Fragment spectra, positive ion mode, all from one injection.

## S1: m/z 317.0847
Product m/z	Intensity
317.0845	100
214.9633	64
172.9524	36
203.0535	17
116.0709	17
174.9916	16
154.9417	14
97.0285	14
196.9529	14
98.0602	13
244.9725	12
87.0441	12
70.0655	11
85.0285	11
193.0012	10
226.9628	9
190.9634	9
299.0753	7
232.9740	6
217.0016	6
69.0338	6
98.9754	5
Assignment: Neutral losses: H2O to 299.0753. Small ions: 116.0709 C5H10NO2+, 98.0602 C5H8NO+, 97.0285 C5H5O2+, 87.0441 C4H7O2+, 85.0285 C4H5O2+, 70.0655 C4H8N+, 69.0338 C4H5O+. Possible markers: 70.0655 (proline immonium). No confident formula. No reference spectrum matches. Observed at 0.3 min.

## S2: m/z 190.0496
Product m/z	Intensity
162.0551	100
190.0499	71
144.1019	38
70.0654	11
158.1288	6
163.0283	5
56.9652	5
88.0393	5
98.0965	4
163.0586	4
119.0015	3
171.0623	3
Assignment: Neutral losses: CO to 162.0551. Small ions: 70.0654 C4H8N+. No confident formula. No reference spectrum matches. Observed at 0.4 min.

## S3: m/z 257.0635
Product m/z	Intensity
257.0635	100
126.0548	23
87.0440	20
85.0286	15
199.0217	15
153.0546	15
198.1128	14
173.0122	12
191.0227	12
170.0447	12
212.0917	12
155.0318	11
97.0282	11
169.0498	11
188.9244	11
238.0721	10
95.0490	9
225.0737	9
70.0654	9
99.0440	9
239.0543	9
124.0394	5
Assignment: Neutral losses: H2O to 239.0543. Small ions: 124.0394 C6H6NO2+, 87.0440 C4H7O2+, 85.0286 C4H5O2+, 70.0654 C4H8N+. Possible markers: 70.0654 (proline immonium). No confident formula. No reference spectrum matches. Observed at 0.4 min.

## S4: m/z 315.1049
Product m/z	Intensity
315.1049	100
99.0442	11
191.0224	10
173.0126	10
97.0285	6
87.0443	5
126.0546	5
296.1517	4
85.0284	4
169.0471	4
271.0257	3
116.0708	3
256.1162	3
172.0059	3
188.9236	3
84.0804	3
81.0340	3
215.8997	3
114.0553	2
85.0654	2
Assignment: Neutral losses: C6H10O4 to 169.0471. Small ions: 116.0708 C5H10NO2+, 114.0553 C5H8NO2+, 99.0442 C5H7O2+, 97.0285 C5H5O2+, 87.0443 C4H7O2+, 85.0654 C5H9O+, 85.0284 C4H5O2+, 84.0804 C5H10N+, 81.0340 C5H5O+. Possible markers: 84.0804 (lysine or pipecolate immonium). No confident formula. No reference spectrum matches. Observed at 0.4 min.

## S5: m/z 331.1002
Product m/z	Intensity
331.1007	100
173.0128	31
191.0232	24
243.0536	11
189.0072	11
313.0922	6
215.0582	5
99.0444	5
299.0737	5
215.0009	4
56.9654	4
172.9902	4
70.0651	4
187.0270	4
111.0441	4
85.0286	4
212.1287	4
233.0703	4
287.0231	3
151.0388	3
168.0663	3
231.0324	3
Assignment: Neutral losses: CH4O to 299.0737. Small ions: 168.0663 C8H10NO3+, 111.0441 C6H7O2+, 99.0444 C5H7O2+, 85.0286 C4H5O2+, 70.0651 C4H8N+. No confident formula. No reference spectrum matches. Observed at 0.4 min.

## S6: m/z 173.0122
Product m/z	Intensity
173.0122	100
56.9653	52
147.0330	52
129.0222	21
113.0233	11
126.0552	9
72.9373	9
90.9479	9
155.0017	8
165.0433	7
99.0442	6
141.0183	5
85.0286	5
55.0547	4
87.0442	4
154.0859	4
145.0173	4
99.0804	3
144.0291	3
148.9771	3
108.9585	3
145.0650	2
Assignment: Likely calcium adduct ion: CaC5H9O4+. Observed at 0.5 min.

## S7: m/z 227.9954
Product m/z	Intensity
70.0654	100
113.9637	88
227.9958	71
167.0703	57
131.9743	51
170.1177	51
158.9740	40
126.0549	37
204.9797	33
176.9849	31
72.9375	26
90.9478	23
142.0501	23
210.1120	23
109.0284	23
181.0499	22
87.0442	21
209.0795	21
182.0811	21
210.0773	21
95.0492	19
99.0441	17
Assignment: No confident formula. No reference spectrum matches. Observed at 0.5 min.

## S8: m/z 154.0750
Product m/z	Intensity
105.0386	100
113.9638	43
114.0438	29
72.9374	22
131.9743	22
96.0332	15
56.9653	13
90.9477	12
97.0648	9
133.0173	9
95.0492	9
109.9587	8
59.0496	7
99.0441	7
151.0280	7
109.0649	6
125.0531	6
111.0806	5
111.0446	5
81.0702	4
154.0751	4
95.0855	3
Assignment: Small ions: 109.0649 C7H9O+, 99.0441 C5H7O2+, 97.0648 C6H9O+, 95.0492 C6H7O+, 59.0496 C3H7O+. No confident formula. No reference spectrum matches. Observed at 0.6 min.

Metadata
Mass spectrometer: Q Exactive
Run type: blank
Method: C18 RP-UHPLC Q Exactive positive
Project: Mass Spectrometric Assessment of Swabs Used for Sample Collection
